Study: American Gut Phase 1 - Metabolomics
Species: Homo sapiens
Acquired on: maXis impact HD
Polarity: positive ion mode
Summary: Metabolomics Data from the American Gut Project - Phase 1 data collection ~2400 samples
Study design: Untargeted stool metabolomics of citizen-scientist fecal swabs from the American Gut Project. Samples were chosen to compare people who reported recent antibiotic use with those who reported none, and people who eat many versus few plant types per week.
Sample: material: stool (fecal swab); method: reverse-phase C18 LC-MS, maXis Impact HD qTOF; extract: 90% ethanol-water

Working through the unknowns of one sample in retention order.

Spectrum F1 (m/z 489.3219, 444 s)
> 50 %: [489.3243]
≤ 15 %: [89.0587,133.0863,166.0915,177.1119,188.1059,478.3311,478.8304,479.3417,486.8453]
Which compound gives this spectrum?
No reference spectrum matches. Formula: undetermined. By mass alone: 89.0587 C4H9O2+. Possible markers: 89.0587 (polyethylene glycol unit).

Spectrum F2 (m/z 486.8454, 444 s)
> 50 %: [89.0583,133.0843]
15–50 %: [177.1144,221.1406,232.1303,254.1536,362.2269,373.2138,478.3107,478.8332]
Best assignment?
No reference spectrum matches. Formula: undetermined. By mass alone: 89.0583 C4H9O2+. Possible markers: 89.0583 (polyethylene glycol unit).

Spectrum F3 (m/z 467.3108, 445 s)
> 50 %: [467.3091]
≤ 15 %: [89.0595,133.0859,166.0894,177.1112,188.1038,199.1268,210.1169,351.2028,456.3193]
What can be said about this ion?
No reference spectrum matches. Formula: undetermined. By mass alone: 133.0859 C6H13O3+, 89.0595 C4H9O2+. Possible markers: 133.0859 (polyethylene glycol unit), 89.0595 (polyethylene glycol unit).

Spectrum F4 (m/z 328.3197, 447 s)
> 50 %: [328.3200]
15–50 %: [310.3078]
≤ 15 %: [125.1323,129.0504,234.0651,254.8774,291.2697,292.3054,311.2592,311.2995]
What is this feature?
Composition C20H42NO2+; not identified further.

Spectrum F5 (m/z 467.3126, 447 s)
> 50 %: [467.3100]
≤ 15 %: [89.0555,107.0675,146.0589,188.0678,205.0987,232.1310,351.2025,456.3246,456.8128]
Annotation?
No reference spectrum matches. Formula: undetermined.

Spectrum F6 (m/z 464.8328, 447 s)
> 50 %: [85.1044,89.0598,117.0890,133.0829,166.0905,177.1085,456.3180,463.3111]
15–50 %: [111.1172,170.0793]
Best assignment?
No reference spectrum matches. Formula: undetermined. By mass alone: 111.1172 C8H15+, 89.0598 C4H9O2+. Possible markers: 89.0598 (polyethylene glycol unit).

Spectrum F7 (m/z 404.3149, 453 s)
> 50 %: [166.0849 [C9H12NO2+]]
15–50 %: [120.0805 [C8H10N+],404.3114 [precursor]]
≤ 15 %: [85.0960,167.0889,239.2325,283.2607,339.3113,402.2390,402.3395]
What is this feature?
Tentatively Phe-C16:0, CCCCCCCCCCCCCCCC(=O)NC(Cc1ccccc1)C(=O)O or a related isomer (C25H41NO3, [M+H]+). This scan alone may not settle the call. Confidence 0.63.
Chance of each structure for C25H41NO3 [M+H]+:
  Phe-C16:0, CCCCCCCCCCCCCCCC(=O)NC(Cc1ccccc1)C(=O)O 36%
  something else 64%

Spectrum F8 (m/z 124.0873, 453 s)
> 50 %: [124.0859 [precursor]]
≤ 15 %: [83.0602 [C4H7N2+],84.0435]
Which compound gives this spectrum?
Composition C6H10N3+; not identified further. Likely class: Diazines. This scan alone may not settle the call. Confidence 0.95.

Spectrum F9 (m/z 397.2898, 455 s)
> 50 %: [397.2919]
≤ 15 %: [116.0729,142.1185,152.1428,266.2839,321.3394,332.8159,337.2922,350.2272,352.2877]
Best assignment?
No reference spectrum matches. Formula: undetermined. By mass alone: 152.1428 C10H18N+.

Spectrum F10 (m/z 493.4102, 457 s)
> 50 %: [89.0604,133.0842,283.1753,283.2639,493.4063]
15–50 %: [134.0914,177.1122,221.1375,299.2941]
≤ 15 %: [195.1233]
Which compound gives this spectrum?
Composition C27H57O7+; not identified further. This scan alone may not settle the call.

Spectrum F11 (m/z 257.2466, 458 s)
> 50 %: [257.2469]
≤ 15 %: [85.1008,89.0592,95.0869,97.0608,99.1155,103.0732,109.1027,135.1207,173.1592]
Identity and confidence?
Composition C16H33O2+; not identified further.

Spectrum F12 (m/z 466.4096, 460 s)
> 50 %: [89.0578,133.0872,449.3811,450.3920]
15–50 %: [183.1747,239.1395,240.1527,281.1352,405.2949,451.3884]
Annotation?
Composition C25H56NO6+; not identified further. This scan alone may not settle the call.

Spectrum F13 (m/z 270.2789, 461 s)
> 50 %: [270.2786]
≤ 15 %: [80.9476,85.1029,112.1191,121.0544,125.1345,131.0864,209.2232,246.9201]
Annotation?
Composition C17H36NO+; not identified further. This scan alone may not settle the call.

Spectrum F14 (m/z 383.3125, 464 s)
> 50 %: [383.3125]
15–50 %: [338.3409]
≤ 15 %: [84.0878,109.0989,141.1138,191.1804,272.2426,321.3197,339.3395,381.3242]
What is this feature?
Tentative composition C21H44NaO4+. Another ion of the same compound would help confirm this.

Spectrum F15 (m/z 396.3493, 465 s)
> 50 %: [132.1007 [C6H14NO2+]]
15–50 %: [86.0939,266.2856,396.3545]
≤ 15 %: [97.0646 [C6H9O+],133.1007 [C10H13+],179.1775 [C13H23+],217.1173,265.2492,350.3316]
What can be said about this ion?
Ion C24H46NO3+, likely [M+H]+ of C24H45NO3; structure open. Likely class: Carboxylic acids and derivatives. This scan alone may not settle the call. Confidence 0.90.

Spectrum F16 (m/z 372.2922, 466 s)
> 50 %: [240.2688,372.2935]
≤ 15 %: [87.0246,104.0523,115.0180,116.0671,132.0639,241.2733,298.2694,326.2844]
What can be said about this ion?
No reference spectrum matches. Candidate ion formulas, none certain: C21H42NO2S+ 0.25.

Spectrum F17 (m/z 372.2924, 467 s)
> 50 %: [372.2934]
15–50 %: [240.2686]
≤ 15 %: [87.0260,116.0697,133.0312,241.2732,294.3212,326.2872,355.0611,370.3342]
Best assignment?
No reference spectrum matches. Candidate ion formulas, none certain: C21H42NO2S+ 0.65. If right, neutral C21H41NO2S, [M+H]+. If C21H42NO2S+: assigned ions: 326.2872 C20H40NS+, 240.2686 C16H34N+, 133.0312 C5H9O2S+, 116.0697 C5H10NO2+, 87.0260 C4H7S+.

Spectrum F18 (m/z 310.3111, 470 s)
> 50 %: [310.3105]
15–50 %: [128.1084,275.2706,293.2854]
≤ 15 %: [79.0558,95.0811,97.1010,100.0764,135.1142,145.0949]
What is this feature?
Tentative composition C20H40NO+.

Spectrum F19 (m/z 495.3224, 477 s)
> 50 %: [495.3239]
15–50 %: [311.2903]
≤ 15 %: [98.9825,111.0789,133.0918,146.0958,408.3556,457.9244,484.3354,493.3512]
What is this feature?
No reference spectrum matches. Formula: undetermined. By mass alone: 146.0958 C10H12N+.

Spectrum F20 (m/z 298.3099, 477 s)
> 50 %: [298.3093 [precursor]]
15–50 %: [256.2615 [C16H34NO+]]
≤ 15 %: [124.1185,179.9677,237.1567,255.2906,257.2644,276.9372,281.3015,283.1754]
What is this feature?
Tentatively N-ethylheptadecanamide, CCCCCCCCCCCCCCCCC(=O)NCC or a related isomer (C19H39NO, [M+H]+). Likely class: Fatty Acyls. This scan alone may not settle the call. Confidence 0.50.

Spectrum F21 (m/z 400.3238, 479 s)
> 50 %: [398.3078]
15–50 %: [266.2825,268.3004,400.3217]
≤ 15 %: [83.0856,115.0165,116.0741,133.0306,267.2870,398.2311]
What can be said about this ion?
Tentative composition C23H46NO2S+.

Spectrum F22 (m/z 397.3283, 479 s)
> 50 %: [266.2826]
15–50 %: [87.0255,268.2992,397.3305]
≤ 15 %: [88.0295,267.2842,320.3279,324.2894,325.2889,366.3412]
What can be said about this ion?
Composition C22H46NaO4+; not identified further. Another ion of the same compound would help confirm this.

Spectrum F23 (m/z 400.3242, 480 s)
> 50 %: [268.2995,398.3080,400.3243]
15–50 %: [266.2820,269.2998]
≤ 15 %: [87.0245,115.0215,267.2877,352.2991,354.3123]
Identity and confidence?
Tentative composition C23H46NO2S+.

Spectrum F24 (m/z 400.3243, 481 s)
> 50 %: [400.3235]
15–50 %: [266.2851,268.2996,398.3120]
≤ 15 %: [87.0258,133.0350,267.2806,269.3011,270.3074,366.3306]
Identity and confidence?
Tentative composition C23H46NO2S+. This scan alone may not settle the call.

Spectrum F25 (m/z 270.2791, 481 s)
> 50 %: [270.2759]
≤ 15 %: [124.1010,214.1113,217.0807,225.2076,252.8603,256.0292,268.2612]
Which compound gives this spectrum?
Composition C17H36NO+; not identified further. This scan alone may not settle the call.

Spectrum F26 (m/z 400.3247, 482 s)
> 50 %: [268.2995 [C18H38N+],400.3236 [precursor]]
15–50 %: [398.3079]
≤ 15 %: [87.0283,115.0183,116.0700 [C5H10NO2+],132.1010 [C6H14NO2+],133.0287,266.2846,269.3065]
Which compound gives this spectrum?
Tentative composition C23H46NO2S+. Likely class: Carboxylic acids and derivatives. Confidence 0.70.

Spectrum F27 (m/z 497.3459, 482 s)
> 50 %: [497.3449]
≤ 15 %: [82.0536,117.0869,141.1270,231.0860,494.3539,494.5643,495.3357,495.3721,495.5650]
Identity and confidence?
Tentative composition C28H49O7+. This scan alone may not settle the call.

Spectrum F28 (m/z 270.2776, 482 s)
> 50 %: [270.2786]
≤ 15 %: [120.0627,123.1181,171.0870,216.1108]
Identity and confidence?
Composition C17H36NO+; not identified further. This scan alone may not settle the call.

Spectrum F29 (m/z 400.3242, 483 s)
> 50 %: [400.3222 [precursor]]
15–50 %: [268.2993 [C18H38N+],398.3101]
≤ 15 %: [86.0951 [C5H12N+],115.0198 [C5H7OS+],132.1038,266.2852,267.2805,269.3009,326.2927]
Best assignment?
Ion C23H46NO2S+, likely [M+H]+ of C23H45NO2S; structure open. This scan alone may not settle the call. Confidence 0.74.

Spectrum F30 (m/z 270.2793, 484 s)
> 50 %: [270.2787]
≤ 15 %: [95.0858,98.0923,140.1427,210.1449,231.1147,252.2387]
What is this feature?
Tentative composition C17H36NO+.

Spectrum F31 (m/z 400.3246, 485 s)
> 50 %: [268.2987 [C18H38N+],400.3232 [precursor]]
15–50 %: [86.0961 [C5H12N+],132.1011 [C6H14NO2+],398.3121]
≤ 15 %: [266.2811,269.3020,308.3284 [C21H42N+],354.3172 [C22H44NS+],398.3591]
Best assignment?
Tentatively 4-methylsulfanyl-2-[[(Z)-octadec-9-enyl]amino]butanoic acid, CCCCCCCCC=CCCCCCCCCNC(CCSC)C(=O)O or a related isomer (C23H45NO2S, [M+H]+). Confidence 0.63.
Chance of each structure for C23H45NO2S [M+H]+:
  4-methylsulfanyl-2-[[(Z)-octadec-9-enyl]amino]butanoic acid, CCCCCCCCC=CCCCCCCCCNC(CCSC)C(=O)O 30%
  something else 70%

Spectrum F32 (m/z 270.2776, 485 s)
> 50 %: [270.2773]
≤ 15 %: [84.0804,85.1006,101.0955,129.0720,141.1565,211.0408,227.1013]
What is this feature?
Composition C17H36NO+; not identified further. This scan alone may not settle the call.

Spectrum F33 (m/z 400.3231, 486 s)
> 50 %: [268.2994 [C18H38N+],400.3243 [precursor]]
≤ 15 %: [87.0251 [C4H7S+],116.0682,132.1015 [C6H14NO2+],133.0327,266.2838 [C18H36N+],269.3000,322.3449 [C22H44N+],398.3069]
Identity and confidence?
Ion C23H46NO2S+, likely [M+H]+ of C23H45NO2S; structure open. This scan alone may not settle the call. Confidence 0.74.

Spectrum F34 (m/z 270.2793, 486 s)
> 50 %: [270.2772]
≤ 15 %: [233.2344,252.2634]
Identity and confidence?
Composition C17H36NO+; not identified further. This scan alone may not settle the call.
